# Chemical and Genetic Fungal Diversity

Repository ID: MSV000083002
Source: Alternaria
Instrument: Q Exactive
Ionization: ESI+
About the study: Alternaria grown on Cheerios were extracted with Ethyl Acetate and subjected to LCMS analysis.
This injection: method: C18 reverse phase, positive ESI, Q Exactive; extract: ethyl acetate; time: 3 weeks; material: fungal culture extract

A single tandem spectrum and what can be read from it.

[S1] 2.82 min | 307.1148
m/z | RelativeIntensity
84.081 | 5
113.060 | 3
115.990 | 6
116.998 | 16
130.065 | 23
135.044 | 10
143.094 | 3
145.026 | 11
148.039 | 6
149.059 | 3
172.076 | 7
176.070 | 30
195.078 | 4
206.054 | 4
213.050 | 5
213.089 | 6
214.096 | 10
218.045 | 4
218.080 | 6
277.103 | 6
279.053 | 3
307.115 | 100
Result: Likely calcium adduct ion: CaC8H24N2O6Na+.
